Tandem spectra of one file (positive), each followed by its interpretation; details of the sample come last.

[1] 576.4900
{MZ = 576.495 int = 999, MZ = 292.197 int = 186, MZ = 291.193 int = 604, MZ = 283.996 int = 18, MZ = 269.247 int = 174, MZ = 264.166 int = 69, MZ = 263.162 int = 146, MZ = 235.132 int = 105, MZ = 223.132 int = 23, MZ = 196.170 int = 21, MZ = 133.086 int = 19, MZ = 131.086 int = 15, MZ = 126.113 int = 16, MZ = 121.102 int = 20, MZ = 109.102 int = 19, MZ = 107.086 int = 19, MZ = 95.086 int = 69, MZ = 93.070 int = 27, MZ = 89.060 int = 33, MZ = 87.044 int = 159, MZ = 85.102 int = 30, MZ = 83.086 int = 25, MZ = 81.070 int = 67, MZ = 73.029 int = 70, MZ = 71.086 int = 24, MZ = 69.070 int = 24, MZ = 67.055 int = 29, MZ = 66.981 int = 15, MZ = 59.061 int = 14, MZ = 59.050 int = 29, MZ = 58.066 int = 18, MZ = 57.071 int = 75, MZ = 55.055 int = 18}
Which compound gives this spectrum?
By mass alone: 95.086 C7H11+, 89.060 C4H9O2+, 87.044 C4H7O2+, 81.070 C6H9+, 73.029 C3H5O2+, 57.071 C4H9+. Formula: undetermined. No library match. It comes off at 439 s.

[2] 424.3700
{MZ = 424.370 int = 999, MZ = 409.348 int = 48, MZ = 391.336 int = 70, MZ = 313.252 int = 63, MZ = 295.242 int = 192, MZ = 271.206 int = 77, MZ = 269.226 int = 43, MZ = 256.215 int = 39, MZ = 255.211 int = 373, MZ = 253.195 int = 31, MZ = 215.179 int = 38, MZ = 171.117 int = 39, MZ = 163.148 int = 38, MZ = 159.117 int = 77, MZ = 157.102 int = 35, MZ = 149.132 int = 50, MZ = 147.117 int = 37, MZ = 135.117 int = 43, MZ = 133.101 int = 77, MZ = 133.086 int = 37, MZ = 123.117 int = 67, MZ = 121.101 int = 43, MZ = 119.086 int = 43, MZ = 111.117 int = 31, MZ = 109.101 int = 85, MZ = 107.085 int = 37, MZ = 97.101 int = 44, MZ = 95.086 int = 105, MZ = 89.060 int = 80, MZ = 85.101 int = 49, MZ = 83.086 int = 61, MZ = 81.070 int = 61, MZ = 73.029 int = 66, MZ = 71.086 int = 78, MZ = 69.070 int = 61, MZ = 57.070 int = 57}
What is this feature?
By mass alone: 171.117 C13H15+, 163.148 C12H19+, 159.117 C12H15+, 157.102 C12H13+, 149.132 C11H17+, 147.117 C11H15+, 123.117 C9H15+, 119.086 C9H11+, 111.117 C8H15+, 109.101 C8H13+, 107.085 C8H11+, 97.101 C7H13+, 95.086 C7H11+, 89.060 C4H9O2+, 85.101 C6H13+, 83.086 C6H11+, 81.070 C6H9+, 73.029 C3H5O2+, 71.086 C5H11+, 69.070 C5H9+, 57.070 C4H9+. Commonly read as 89.060 (polyethylene glycol unit), though other structures fit. Formula: undetermined. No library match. It comes off at 435 s.

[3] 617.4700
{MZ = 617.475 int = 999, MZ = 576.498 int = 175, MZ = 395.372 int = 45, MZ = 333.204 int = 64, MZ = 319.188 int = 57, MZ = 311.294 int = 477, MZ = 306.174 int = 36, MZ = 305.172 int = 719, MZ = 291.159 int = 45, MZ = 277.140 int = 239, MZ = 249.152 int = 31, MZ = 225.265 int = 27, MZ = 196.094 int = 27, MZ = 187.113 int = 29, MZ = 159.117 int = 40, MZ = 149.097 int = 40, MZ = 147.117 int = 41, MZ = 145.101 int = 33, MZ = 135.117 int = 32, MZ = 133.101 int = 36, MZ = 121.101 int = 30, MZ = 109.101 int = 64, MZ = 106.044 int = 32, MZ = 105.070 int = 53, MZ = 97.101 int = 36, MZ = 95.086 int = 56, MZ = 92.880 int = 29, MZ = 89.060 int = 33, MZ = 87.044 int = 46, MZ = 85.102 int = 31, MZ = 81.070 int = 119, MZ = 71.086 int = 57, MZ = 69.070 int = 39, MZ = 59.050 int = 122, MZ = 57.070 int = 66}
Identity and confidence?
By mass alone: 159.117 C12H15+, 149.097 C10H13O+, 147.117 C11H15+, 109.101 C8H13+, 105.070 C8H9+, 97.101 C7H13+, 95.086 C7H11+, 87.044 C4H7O2+, 81.070 C6H9+, 71.086 C5H11+, 69.070 C5H9+, 59.050 C3H7O+, 57.070 C4H9+. Formula: undetermined. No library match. It comes off at 438 s.

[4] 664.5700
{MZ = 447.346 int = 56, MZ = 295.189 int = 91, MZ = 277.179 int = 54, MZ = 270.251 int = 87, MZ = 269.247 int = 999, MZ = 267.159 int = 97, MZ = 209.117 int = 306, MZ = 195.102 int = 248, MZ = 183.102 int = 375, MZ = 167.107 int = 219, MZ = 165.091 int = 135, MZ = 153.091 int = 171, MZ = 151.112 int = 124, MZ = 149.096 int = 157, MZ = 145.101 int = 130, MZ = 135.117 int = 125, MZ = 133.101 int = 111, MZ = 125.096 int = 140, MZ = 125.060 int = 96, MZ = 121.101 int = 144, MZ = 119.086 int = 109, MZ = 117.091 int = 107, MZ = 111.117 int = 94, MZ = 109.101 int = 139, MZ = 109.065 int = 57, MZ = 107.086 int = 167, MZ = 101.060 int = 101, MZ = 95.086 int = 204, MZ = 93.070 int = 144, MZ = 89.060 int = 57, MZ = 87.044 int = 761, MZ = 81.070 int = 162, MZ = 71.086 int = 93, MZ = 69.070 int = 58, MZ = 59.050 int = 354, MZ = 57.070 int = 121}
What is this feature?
By mass alone: 145.101 C11H13+, 119.086 C9H11+, 111.117 C8H15+, 109.101 C8H13+, 107.086 C8H11+, 95.086 C7H11+, 93.070 C7H9+, 89.060 C4H9O2+, 87.044 C4H7O2+, 81.070 C6H9+, 71.086 C5H11+, 69.070 C5H9+, 59.050 C3H7O+, 57.070 C4H9+. Ranked ion formulas (unconfirmed): C44H74NO3+, score 0.22. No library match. It comes off at 437 s.

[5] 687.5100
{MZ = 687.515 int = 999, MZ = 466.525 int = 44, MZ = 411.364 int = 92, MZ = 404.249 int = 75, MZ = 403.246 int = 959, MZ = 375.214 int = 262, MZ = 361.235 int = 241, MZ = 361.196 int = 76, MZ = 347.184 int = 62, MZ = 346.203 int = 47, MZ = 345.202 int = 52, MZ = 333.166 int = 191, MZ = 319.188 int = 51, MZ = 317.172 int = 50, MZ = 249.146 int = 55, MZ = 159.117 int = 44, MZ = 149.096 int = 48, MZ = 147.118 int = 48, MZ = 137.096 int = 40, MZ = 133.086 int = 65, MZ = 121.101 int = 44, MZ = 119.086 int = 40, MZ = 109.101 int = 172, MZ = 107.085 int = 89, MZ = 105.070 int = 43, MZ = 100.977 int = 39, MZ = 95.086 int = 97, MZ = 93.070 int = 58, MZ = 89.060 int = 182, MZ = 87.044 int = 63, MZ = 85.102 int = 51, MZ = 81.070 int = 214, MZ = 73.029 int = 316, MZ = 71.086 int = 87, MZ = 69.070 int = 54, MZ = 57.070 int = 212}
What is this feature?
By mass alone: 147.118 C11H15+, 109.101 C8H13+, 107.085 C8H11+, 95.086 C7H11+, 93.070 C7H9+, 89.060 C4H9O2+, 87.044 C4H7O2+, 85.102 C6H13+, 81.070 C6H9+, 73.029 C3H5O2+, 71.086 C5H11+, 69.070 C5H9+, 57.070 C4H9+. Commonly read as 89.060 (polyethylene glycol unit), though other structures fit. Formula: undetermined. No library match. It comes off at 442 s.

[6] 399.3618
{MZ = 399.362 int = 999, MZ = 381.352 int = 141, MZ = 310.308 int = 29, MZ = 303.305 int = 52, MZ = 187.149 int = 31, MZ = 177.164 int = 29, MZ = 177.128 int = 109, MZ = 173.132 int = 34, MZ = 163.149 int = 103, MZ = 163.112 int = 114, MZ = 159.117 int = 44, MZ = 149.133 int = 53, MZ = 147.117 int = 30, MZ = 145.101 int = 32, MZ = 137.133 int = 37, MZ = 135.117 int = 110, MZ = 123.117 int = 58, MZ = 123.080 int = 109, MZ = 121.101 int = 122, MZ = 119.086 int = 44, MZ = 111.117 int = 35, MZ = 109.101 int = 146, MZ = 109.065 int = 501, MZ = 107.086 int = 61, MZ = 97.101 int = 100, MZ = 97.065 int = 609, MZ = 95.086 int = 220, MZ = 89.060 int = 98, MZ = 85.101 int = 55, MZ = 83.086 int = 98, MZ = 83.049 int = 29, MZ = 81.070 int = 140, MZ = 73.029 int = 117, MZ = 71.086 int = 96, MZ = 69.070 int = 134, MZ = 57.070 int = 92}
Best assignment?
[M+H]+ of C28H46O; best candidate, uncertain: campest-4-en-3-one, CC(C)C(C)CCC(C)C1CCC2C3CCC4=CC(=O)CCC4(C)C3CCC12C. Confidence 0.67. It comes off at 434 s.
Candidates for C28H46O [M+H]+, with the chance of each: campest-4-en-3-one, CC(C)C(C)CCC(C)C1CCC2C3CCC4=CC(=O)CCC4(C)C3CCC12C: 0.67; CCC(C)CCCC(C)C1CCC2C3CCC4=CC(=O)CCC4(C)C3CCC12C: 0.03; something else: 0.30
Peak assignments: m/z 399.362 C28H47O+ (precursor); m/z 381.352 C28H45+ (loss of H2O); m/z 303.305 C22H39+ (loss of C6H8O); m/z 187.149 C14H19+; m/z 177.164 C13H21+; m/z 177.128 C12H17O+; m/z 173.132 C13H17+; m/z 163.149 C12H19+; m/z 163.112 C11H15O+; m/z 159.117 C12H15+; m/z 149.133 C11H17+; m/z 147.117 C11H15+; m/z 145.101 C11H13+; m/z 137.133 C10H17+; m/z 123.117 C9H15+; m/z 119.086 C9H11+; m/z 111.117 C8H15+; m/z 109.101 C8H13+; m/z 109.065 C7H9O+; m/z 107.086 C8H11+; m/z 97.101 C7H13+; m/z 97.065 C6H9O+; m/z 95.086 C7H11+; m/z 85.101 C6H13+; m/z 83.086 C6H11+; m/z 83.049 C5H7O+; m/z 81.070 C6H9+; m/z 71.086 C5H11+; m/z 69.070 C5H9+; m/z 57.070 C4H9+

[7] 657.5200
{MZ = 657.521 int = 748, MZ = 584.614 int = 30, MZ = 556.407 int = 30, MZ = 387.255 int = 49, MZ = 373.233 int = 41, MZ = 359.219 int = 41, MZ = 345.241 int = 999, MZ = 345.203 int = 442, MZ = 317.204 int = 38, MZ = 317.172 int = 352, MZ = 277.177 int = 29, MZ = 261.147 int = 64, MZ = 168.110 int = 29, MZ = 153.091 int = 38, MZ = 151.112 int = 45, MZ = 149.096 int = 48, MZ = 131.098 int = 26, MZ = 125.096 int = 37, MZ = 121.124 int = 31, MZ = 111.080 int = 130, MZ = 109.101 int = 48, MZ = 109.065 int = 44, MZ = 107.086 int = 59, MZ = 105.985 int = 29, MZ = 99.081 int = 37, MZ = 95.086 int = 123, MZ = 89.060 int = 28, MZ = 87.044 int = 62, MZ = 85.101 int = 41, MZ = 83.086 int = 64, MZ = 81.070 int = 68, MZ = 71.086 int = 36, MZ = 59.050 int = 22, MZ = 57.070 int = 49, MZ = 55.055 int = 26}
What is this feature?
By mass alone: 107.086 C8H11+, 95.086 C7H11+, 87.044 C4H7O2+, 83.086 C6H11+, 81.070 C6H9+. Formula: undetermined. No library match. It comes off at 438 s.

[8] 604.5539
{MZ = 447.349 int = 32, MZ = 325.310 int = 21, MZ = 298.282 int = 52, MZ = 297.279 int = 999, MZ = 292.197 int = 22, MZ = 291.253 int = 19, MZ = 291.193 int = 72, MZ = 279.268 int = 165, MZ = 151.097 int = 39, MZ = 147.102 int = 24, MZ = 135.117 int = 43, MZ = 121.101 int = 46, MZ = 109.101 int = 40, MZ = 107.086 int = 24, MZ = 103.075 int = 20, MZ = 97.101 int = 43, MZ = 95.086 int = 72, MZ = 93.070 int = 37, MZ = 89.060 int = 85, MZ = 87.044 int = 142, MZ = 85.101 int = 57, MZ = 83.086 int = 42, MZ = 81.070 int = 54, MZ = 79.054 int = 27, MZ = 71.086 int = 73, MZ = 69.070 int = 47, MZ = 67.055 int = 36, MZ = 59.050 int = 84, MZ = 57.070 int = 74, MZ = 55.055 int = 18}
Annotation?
By mass alone: 95.086 C7H11+, 89.060 C4H9O2+, 87.044 C4H7O2+, 85.101 C6H13+, 81.070 C6H9+, 71.086 C5H11+, 59.050 C3H7O+, 57.070 C4H9+. Formula: undetermined. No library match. It comes off at 436 s.

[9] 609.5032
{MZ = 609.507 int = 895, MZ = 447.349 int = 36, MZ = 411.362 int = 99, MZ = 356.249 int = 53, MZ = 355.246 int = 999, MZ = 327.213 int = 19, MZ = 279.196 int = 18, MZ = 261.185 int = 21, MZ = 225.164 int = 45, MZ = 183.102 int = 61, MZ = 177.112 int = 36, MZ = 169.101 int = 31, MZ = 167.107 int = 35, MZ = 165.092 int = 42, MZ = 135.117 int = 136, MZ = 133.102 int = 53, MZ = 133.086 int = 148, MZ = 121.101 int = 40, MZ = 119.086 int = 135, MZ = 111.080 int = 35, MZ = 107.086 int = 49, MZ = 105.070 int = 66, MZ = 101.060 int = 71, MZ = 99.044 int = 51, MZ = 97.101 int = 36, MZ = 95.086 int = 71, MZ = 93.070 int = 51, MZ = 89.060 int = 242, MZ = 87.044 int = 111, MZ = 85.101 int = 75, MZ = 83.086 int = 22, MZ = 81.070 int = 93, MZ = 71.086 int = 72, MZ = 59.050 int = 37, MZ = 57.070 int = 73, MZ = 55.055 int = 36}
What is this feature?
By mass alone: 119.086 C9H11+, 105.070 C8H9+, 101.060 C5H9O2+, 95.086 C7H11+, 93.070 C7H9+, 89.060 C4H9O2+, 87.044 C4H7O2+, 85.101 C6H13+, 81.070 C6H9+, 71.086 C5H11+, 57.070 C4H9+. Commonly read as 89.060 (polyethylene glycol unit), though other structures fit. Formula: undetermined. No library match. It comes off at 436 s.

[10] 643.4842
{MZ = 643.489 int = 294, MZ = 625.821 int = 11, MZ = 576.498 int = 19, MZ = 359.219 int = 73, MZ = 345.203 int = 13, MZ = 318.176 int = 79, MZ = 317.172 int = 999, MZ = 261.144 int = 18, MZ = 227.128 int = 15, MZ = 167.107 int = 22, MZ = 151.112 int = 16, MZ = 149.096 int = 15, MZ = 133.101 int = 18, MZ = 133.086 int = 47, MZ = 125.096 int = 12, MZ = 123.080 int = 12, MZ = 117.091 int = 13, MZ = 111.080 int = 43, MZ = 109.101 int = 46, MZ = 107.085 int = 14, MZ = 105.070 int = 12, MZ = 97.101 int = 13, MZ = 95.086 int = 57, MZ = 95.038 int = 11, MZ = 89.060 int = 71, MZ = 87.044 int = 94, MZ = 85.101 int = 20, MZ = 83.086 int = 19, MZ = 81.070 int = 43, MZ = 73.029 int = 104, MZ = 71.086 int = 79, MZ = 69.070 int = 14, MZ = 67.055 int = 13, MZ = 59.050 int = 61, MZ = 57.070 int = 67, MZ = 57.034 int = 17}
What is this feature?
By mass alone: 95.086 C7H11+, 89.060 C4H9O2+, 87.044 C4H7O2+, 73.029 C3H5O2+, 71.086 C5H11+, 59.050 C3H7O+, 57.070 C4H9+. Formula: undetermined. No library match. It comes off at 437 s.

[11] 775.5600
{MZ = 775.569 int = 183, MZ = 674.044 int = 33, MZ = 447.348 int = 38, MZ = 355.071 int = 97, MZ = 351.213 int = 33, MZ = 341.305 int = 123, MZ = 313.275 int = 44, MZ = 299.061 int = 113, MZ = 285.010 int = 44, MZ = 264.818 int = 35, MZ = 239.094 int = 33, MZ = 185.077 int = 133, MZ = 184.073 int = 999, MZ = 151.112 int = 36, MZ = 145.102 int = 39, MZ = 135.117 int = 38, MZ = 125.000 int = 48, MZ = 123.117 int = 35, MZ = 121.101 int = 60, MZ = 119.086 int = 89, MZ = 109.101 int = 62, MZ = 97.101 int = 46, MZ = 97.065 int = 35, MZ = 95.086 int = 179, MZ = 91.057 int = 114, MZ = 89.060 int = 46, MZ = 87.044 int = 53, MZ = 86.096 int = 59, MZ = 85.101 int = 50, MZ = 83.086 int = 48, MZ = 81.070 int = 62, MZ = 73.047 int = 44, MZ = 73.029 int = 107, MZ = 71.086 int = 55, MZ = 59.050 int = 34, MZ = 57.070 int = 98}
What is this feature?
By mass alone: 119.086 C9H11+, 109.101 C8H13+, 95.086 C7H11+, 87.044 C4H7O2+, 86.096 C5H12N+, 81.070 C6H9+, 73.029 C3H5O2+, 71.086 C5H11+, 57.070 C4H9+. Formula: undetermined. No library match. It comes off at 440 s.

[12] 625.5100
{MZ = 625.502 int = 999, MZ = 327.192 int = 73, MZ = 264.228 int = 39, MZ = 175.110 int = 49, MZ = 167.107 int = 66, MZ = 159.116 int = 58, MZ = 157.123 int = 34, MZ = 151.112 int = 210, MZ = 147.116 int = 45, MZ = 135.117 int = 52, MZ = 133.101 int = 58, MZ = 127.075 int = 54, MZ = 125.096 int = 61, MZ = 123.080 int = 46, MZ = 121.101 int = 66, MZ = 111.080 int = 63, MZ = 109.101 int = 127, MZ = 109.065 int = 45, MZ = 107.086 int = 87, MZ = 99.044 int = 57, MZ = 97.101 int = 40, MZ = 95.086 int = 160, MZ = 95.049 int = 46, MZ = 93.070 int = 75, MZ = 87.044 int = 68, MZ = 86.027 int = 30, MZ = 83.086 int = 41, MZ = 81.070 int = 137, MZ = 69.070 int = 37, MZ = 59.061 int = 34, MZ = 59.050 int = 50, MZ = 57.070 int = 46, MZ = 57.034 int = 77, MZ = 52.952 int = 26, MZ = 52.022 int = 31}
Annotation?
By mass alone: 159.116 C12H15+, 147.116 C11H15+, 109.101 C8H13+, 109.065 C7H9O+, 107.086 C8H11+, 97.101 C7H13+, 95.086 C7H11+, 93.070 C7H9+, 87.044 C4H7O2+, 83.086 C6H11+, 81.070 C6H9+, 69.070 C5H9+, 59.061 C2H7N2+, 59.050 C3H7O+, 57.070 C4H9+, 57.034 C3H5O+. Formula: undetermined. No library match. It comes off at 441 s.

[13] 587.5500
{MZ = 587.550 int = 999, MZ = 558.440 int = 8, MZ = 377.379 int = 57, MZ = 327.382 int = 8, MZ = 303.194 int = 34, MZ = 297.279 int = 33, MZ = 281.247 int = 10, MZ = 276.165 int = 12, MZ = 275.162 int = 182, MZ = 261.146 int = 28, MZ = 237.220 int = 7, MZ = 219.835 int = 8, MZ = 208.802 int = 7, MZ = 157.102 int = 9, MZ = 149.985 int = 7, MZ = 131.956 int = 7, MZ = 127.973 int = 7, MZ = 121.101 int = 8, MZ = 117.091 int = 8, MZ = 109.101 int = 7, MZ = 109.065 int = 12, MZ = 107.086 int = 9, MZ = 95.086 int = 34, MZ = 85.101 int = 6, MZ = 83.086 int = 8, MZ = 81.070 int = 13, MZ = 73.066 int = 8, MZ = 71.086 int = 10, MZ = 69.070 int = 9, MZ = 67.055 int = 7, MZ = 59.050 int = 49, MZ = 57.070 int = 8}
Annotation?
Best ion formula, uncertain: C36H72N2NaO2+. Another ion of the same compound would help confirm this. It comes off at 435 s.

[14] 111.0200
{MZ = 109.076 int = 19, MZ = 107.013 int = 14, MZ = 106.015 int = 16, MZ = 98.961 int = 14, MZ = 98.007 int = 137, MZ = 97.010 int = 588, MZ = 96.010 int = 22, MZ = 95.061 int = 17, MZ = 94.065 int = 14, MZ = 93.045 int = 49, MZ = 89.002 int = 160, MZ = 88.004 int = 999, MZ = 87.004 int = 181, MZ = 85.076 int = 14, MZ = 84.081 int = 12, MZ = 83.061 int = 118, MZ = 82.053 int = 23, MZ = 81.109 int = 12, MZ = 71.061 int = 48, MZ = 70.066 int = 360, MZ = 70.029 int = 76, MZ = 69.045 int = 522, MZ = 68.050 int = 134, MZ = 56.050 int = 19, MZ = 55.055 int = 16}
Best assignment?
Formula: undetermined. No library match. It comes off at 436 s.

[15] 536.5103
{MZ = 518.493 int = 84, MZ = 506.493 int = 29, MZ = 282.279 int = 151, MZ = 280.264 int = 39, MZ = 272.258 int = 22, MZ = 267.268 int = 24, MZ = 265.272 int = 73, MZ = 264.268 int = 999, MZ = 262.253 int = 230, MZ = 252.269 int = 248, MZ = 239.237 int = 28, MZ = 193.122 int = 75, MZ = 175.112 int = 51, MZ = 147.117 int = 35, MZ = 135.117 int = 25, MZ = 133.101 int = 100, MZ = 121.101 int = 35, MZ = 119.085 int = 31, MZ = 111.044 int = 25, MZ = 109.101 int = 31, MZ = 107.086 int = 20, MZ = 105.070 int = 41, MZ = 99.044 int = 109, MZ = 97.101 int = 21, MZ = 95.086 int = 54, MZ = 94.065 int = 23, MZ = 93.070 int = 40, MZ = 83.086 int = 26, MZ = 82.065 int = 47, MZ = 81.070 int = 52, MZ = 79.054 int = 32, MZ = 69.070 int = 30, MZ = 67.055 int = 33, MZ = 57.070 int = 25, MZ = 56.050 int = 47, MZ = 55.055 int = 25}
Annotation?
By mass alone: 95.086 C7H11+, 81.070 C6H9+. Formula: undetermined. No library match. It comes off at 436 s.

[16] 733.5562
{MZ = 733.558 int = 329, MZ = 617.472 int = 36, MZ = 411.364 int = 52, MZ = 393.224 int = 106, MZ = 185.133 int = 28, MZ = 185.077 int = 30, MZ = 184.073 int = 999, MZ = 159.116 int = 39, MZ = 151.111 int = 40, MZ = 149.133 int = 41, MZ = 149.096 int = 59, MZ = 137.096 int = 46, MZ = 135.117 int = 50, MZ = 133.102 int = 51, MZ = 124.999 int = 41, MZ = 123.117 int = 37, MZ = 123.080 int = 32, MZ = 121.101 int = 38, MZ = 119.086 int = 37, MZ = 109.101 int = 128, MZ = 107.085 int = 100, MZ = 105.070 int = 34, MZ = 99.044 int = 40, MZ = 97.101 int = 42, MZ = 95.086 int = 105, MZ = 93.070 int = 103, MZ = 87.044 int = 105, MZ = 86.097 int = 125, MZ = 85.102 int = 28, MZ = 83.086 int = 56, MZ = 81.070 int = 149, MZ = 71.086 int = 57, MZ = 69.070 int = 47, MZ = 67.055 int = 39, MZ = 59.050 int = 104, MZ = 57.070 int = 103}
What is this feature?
By mass alone: 109.101 C8H13+, 107.085 C8H11+, 95.086 C7H11+, 93.070 C7H9+, 87.044 C4H7O2+, 86.097 C5H12N+, 83.086 C6H11+, 81.070 C6H9+, 71.086 C5H11+, 59.050 C3H7O+, 57.070 C4H9+. Formula: undetermined. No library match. It comes off at 440 s.

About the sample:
Source: Homo sapiens
Mass spectrometer: Q Exactive
Material: vagina
Extract: ethanol-water (9:1)
Clinical group: healthy
Method: C18 positive ESI, Q Exactive
Project: Amerindians UrbanizationGradient
Keywords: feces, urine, skin, urban
